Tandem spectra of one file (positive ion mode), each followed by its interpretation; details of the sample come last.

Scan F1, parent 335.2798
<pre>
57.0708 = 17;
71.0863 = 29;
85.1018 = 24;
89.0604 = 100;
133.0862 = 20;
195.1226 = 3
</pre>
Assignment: [M+H]+ of C18H38O5; a weak lead is 2-[2-[2-(2-decoxyethoxy)ethoxy]ethoxy]ethanol, CCCCCCCCCCOCCOCCOCCOCCO or something close to it. Class: Organooxygen compounds. (p = 0.69). RT 17.6 min.
Structure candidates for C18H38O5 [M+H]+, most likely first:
  2-[2-[2-(2-decoxyethoxy)ethoxy]ethoxy]ethanol, CCCCCCCCCCOCCOCCOCCOCCO (69%)
  not listed (31%)
Peak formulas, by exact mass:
  57.0708: C4H9+
  71.0863: C5H11+
  85.1018: C6H13+

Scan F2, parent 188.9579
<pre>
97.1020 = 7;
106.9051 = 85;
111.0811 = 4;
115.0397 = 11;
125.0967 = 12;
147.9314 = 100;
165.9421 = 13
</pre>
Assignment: Likely inorganic or metal-containing ion. (p = 0.80). RT 17.6 min.

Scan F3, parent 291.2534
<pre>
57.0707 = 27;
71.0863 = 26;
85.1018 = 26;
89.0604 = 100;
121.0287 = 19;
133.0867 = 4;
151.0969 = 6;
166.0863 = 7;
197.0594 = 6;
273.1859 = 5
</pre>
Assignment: [M+H]+ of C16H34O4; probably 2-[2-(2-decoxyethoxy)ethoxy]ethanol, CCCCCCCCCCOCCOCCOCCO or a near isomer. Class: Organooxygen compounds. (p = 0.71). RT 17.6 min.
Structure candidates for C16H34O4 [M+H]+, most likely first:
  2-[2-(2-decoxyethoxy)ethoxy]ethanol, CCCCCCCCCCOCCOCCOCCO (71%)
  not listed (29%)
Peak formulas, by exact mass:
  57.0707: C4H9+
  71.0863: C5H11+
  85.1018: C6H13+
  151.0969: C6H15O4+

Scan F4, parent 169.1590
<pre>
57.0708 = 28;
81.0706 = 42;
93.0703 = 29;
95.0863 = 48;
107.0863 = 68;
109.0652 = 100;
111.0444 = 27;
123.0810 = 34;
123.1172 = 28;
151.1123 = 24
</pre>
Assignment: Ion C11H21O+, likely [M+H]+ of C11H20O; structure open. (p = 0.87). RT 17.6 min.
Peak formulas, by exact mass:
  57.0708: C4H9+
  81.0706: C6H9+
  95.0863: C7H11+
  107.0863: C8H11+
  123.1172: C9H15+

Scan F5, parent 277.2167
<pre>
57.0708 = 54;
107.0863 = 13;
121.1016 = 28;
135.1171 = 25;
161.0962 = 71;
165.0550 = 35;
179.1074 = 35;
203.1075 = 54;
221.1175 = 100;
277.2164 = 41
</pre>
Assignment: Ion formula C18H29O2+; adduct and structure open. This scan alone may not settle the call. (p = 0.98). RT 17.6 min.
Peak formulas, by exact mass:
  57.0708: C4H9+
  107.0863: C8H11+
  121.1016: C9H13+
  135.1171: C10H15+
  161.0962: C11H13O+
  179.1074: C11H15O2+
  277.2164: C18H29O2+ (precursor)

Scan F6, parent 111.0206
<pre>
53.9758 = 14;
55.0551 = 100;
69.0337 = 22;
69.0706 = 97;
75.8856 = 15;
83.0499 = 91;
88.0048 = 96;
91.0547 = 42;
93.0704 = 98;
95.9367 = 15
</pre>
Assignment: No formula scored well. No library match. RT 17.6 min.

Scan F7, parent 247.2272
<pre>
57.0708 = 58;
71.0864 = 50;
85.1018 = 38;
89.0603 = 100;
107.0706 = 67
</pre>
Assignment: [M+H]+ of C14H30O3; a weak lead is 2-(2-decoxyethoxy)ethanol, CCCCCCCCCCOCCOCCO or something close to it. Class: Organooxygen compounds. (p = 0.69). RT 17.6 min.
Structure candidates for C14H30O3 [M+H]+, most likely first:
  2-(2-decoxyethoxy)ethanol, CCCCCCCCCCOCCOCCO (69%)
  not listed (31%)
Peak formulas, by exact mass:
  57.0708: C4H9+
  71.0864: C5H11+
  85.1018: C6H13+
  107.0706: C4H11O3+

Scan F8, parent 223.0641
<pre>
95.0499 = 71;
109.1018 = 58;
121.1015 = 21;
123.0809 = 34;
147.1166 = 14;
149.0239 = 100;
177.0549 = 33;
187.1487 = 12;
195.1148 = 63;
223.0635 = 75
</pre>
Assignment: Small ions: 95.0499 C6H7O+. No formula scored well. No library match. RT 17.6 min.

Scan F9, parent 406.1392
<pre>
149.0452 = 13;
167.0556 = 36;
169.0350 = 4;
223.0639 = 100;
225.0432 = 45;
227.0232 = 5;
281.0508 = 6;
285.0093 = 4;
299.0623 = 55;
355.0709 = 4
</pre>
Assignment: Likely siloxane background ion. (p = 0.95). RT 17.7 min.

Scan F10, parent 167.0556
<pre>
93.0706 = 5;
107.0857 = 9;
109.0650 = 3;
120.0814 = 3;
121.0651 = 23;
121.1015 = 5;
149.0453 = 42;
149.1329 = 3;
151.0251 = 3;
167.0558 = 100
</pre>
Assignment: Likely siloxane background ion. (p = 0.95). RT 17.7 min.

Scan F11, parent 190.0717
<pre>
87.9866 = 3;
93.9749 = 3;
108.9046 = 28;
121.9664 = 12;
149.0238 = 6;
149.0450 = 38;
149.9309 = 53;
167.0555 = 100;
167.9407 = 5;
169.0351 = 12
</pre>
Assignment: Likely siloxane background ion. (p = 0.95). RT 17.7 min.

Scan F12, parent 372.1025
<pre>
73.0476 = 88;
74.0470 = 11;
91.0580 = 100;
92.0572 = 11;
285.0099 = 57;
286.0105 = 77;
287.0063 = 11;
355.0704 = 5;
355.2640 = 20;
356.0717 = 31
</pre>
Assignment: Likely metal adduct ion. (p = 0.93). RT 17.7 min.

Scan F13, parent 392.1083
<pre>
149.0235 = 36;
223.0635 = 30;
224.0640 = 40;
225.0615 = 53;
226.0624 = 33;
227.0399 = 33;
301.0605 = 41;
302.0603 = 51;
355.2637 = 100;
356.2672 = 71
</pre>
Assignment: No formula scored well. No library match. RT 17.7 min.

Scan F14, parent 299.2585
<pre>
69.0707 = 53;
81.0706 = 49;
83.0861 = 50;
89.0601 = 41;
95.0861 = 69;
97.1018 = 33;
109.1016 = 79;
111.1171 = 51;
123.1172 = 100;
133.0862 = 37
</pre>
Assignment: Ion C18H35O3+, likely [M+H]+ of C18H34O3; structure open. (p = 0.73). RT 17.7 min.
Peak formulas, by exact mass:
  69.0707: C5H9+
  81.0706: C6H9+
  83.0861: C6H11+
  95.0861: C7H11+
  97.1018: C7H13+
  109.1016: C8H13+
  111.1171: C8H15+
  123.1172: C9H15+

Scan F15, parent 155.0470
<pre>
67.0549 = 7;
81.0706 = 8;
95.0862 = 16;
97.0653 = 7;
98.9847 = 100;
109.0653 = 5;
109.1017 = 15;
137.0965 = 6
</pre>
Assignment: Mass differences fit C4H8 to 98.9847. Small ions: 67.0549 C5H7+. Ranked ion formulas (unconfirmed): C4H12O4P+ (score 0.34, explains 36%). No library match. RT 17.7 min.

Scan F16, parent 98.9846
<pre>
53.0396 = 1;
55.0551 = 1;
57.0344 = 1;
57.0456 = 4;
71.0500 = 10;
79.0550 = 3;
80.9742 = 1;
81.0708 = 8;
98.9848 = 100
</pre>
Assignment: No formula scored well. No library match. RT 17.7 min.

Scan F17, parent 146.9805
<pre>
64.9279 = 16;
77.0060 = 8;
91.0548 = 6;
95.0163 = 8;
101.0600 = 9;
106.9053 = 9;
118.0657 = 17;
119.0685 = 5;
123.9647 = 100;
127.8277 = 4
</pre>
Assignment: Likely inorganic or metal-containing ion. (p = 0.80). RT 17.8 min.

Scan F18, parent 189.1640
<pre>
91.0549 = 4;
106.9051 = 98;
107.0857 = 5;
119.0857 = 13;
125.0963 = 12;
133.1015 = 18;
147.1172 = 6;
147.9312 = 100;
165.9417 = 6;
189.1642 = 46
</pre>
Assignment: Tentative composition C14H21+. Much of the strong signal is not assigned to this ion. RT 17.8 min.

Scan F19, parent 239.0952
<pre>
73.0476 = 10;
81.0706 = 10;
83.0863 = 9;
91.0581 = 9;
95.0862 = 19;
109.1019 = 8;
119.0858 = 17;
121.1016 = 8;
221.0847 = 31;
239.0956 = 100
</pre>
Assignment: Likely magnesium adduct ion: MgC11H19O2S+. (p = 0.96). RT 17.8 min.

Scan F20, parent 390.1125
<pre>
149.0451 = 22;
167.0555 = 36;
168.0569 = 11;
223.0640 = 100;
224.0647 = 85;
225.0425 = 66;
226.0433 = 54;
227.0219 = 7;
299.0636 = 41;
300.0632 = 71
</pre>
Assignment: Likely siloxane background ion. (p = 0.95). RT 17.8 min.

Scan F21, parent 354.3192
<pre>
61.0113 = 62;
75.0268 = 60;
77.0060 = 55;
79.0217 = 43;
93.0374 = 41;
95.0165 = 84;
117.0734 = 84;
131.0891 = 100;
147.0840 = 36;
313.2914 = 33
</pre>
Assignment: No formula scored well. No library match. RT 17.8 min.

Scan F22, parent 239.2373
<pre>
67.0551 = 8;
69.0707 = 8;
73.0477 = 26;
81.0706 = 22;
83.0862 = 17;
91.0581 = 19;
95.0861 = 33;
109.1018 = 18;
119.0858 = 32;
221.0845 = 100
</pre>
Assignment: Ion C16H31O+, likely [M+H]+ of C16H30O; structure open. RT 17.8 min.

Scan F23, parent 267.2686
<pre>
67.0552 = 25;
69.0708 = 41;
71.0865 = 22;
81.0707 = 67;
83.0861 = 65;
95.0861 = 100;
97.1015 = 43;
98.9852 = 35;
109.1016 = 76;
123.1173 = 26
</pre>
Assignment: A weak lead: FOH 18:2, C18H34O, [M+H]+. (p = 0.53). RT 17.9 min.
Peak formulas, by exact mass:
  67.0552: C5H7+
  69.0708: C5H9+
  71.0865: C5H11+
  81.0707: C6H9+
  83.0861: C6H11+
  95.0861: C7H11+
  97.1015: C7H13+
  109.1016: C8H13+
  123.1173: C9H15+

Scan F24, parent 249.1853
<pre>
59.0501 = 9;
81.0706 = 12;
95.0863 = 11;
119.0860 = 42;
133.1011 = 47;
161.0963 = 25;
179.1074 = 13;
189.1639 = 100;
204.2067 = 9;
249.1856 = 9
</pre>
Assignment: Ion C16H25O2+, likely [M+H]+ of C16H24O2; structure open. (p = 0.72). RT 17.9 min.
Peak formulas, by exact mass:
  59.0501: C3H7O+
  81.0706: C6H9+
  95.0863: C7H11+
  119.0860: C9H11+
  133.1011: C10H13+
  161.0963: C11H13O+
  179.1074: C11H15O2+
  189.1639: C14H21+
  249.1856: C16H25O2+ (precursor)

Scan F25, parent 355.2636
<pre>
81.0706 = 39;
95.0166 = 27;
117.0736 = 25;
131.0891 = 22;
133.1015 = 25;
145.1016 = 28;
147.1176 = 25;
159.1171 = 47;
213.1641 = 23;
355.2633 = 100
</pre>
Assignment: Ion C24H35O2+, likely [M+H-2H2O]+ of C24H38O4; structure open. (p = 0.75). RT 17.9 min.
Structure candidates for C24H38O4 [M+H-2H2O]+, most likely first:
  3a,7k-chenodeoxy-cholic-acid, CC(CCC(=O)O)C1CCC2C3C(=O)CC4CC(O)CCC4(C)C3CCC12C (5%)
  3alpha,12beta-Dihydroxy-5beta-chol-6-en-24-oic Acid, CC(CCC(=O)O)C1CCC2C3C=CC4CC(O)CCC4(C)C3CC(O)C12C (4%)
  7alpha,12alpha-Dihydroxy-5beta-chol-2-en-24-oic Acid, CC(CCC(=O)O)C1CCC2C3C(O)CC4CC=CCC4(C)C3CC(O)C12C (4%)
  CC(CCC(=O)O)C1CCC2C3CC(=O)C4CC(O)CCC4(C)C3CCC12C (3%)
  not listed (84%)
Peak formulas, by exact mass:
  81.0706: C6H9+
  133.1015: C10H13+
  145.1016: C11H13+
  147.1176: C11H15+
  159.1171: C12H15+
  213.1641: C16H21+
  355.2633: C24H35O2+ (precursor)

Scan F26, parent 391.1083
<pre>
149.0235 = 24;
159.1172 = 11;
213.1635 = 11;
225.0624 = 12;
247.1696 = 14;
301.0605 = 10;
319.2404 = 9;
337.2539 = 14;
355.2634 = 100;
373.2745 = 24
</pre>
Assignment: Small ions: 159.1172 C12H15+. No formula scored well. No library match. RT 17.9 min.

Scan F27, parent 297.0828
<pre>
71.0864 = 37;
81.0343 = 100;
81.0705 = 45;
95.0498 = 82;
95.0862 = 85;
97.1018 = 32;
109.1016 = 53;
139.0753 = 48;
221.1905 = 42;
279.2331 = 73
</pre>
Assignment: Small ions: 95.0862 C7H11+, 95.0498 C6H7O+, 81.0705 C6H9+, 81.0343 C5H5O+, 71.0864 C5H11+. No formula scored well. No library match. RT 18.0 min.

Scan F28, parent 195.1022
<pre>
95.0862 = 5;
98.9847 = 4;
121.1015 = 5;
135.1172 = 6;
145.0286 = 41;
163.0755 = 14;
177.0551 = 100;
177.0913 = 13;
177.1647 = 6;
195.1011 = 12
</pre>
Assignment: Likely calcium adduct ion: CaC5H19N2O3+. (p = 0.53). RT 18.0 min.

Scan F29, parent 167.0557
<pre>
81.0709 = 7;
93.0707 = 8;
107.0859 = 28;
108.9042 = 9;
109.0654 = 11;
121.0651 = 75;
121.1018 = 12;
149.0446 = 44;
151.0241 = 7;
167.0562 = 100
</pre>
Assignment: Likely siloxane background ion. (p = 0.95). RT 18.0 min.

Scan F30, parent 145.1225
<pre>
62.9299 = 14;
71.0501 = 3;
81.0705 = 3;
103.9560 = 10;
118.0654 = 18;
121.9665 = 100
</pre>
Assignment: Ion C8H17O2+, likely [M+H]+ of C8H16O2; structure open. Much of the strong signal is not assigned to this ion. RT 18.0 min.

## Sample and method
Organism: Mus musculus
MS platform: Q-Exactive
Study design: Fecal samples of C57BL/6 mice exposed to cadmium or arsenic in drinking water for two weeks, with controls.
Medium: drinking water
Time: 2 weeks exposure
Method: nanoLC Q-Exactive positive DDA
Strain: C57BL/6
Material: feces
Dataset: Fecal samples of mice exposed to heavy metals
